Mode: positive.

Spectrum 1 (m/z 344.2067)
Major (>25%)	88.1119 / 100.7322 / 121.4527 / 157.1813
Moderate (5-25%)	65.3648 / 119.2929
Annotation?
Best ion formula, uncertain: C17H30NO6+. This ion alone may not settle the call. The spectrum may be mixed. It comes off at 1114 s. CE 30.
Fragment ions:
88.1119 = C5H14N+

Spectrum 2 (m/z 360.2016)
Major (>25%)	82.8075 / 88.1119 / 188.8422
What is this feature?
Best ion formula, uncertain: C17H30NO7+. This ion alone may not settle the call. The spectrum may be mixed. It comes off at 1114 s. CE 30.
Fragment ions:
88.1119 = C5H14N+

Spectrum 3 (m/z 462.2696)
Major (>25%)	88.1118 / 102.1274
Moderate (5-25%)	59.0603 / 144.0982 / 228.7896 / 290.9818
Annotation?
Small ions: 102.1274 C6H16N+, 88.1118 C5H14N+, 59.0603 C2H7N2+. The spectrum may be mixed. It comes off at 1115 s. CE 30.

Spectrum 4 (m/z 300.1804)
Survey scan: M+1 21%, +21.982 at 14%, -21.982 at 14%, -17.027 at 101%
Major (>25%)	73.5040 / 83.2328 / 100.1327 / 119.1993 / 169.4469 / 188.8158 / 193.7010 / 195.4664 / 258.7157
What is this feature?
Best ion formula, uncertain: C15H26NO5+. Much of the strong signal is not assigned to this ion. It comes off at 1114 s. CE 30.

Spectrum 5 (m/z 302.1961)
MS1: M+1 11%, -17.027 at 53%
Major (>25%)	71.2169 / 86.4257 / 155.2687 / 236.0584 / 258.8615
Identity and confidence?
Best ion formula, uncertain: C15H28NO5+. This scan alone may not settle the call. Much of the strong signal is not assigned to this ion. It comes off at 1115 s. CE 30.

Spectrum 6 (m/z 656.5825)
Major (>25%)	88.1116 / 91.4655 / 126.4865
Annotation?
Composition C39H78NO6+; not identified further. This scan alone may not settle the call. It comes off at 1116 s. CE 30.

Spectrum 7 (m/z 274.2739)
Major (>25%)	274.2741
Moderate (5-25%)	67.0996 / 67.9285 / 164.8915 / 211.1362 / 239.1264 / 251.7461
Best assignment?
Best ion formula, uncertain: C16H36NO2+. The spectrum may be mixed. It comes off at 1117 s. CE 30.

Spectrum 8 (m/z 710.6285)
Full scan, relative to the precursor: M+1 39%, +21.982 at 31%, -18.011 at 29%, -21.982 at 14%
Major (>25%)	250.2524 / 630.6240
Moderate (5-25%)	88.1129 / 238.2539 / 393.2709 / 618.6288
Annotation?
Best ion formula, uncertain: C43H84NO6+. This scan alone may not settle the call. It comes off at 1115 s. CE 30.
Fragment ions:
250.2524 = C17H32N+

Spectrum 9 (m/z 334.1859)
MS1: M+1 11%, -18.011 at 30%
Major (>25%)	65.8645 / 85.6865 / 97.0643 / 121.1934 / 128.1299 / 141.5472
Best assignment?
Best ion formula, uncertain: C15H28NO7+. This scan alone may not settle the call. Much of the strong signal is not assigned to this ion. It comes off at 1117 s. CE 30.

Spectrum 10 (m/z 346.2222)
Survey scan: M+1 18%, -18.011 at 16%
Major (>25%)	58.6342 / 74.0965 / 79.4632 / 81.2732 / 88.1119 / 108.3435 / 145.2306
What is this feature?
Best ion formula, uncertain: C17H32NO6+. This scan alone may not settle the call. Much of the strong signal is not assigned to this ion. It comes off at 1116 s. CE 30.

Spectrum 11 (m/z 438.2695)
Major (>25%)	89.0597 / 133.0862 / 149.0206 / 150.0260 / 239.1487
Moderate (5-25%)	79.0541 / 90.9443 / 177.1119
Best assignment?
Best ion formula, uncertain: C20H40NO9+. This ion alone may not settle the call. The spectrum may be mixed. It comes off at 1113 s. CE 30.
Fragment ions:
239.1487 = C10H23O6+
177.1119 = C8H17O4+
133.0862 = C6H13O3+
89.0597 = C4H9O2+
79.0541 = C6H7+

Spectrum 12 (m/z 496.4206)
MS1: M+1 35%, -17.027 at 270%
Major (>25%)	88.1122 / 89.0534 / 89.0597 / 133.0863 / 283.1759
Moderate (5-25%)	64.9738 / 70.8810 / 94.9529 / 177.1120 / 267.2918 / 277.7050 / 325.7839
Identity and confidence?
Best ion formula, uncertain: C26H58NO7+. It comes off at 1116 s. CE 30.

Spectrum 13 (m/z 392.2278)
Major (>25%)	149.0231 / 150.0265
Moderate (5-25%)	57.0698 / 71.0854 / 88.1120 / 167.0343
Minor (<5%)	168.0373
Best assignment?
Best ion formula, uncertain: C18H34NO8+. This ion alone may not settle the call. The spectrum may be mixed. It comes off at 1114 s. CE 30.
Fragment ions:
167.0343 = C8H7O4+
149.0231 = C8H5O3+
88.1120 = C5H14N+
71.0854 = C5H11+
57.0698 = C4H9+

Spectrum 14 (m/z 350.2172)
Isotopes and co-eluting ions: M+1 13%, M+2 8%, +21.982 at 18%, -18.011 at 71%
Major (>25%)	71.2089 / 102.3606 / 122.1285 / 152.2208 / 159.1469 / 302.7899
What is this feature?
Composition C16H32NO7+; not identified further. This scan alone may not settle the call. Much of the strong signal is not assigned to this ion. It comes off at 1117 s. CE 30.

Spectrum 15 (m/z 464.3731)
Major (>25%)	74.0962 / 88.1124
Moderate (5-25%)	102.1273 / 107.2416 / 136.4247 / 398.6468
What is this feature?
Best ion formula, uncertain: C28H50NO4+. The spectrum may be mixed. It comes off at 1117 s. CE 30.
Fragment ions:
102.1273 = C6H16N+
88.1124 = C5H14N+
74.0962 = C4H12N+

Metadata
Source: Caenorhabditis elegans
MS platform: Thermo Orbitrap ID-X Tribrid
Study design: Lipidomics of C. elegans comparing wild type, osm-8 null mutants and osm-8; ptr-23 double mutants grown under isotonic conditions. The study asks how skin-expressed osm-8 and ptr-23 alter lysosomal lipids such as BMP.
Time: day 1 adult
Medium: NGM plates with OP50, 51 mM NaCl
Material: whole worms (day 1 adults)
Genotype: wild type
Method: positive mode lipidomics, C18
Study: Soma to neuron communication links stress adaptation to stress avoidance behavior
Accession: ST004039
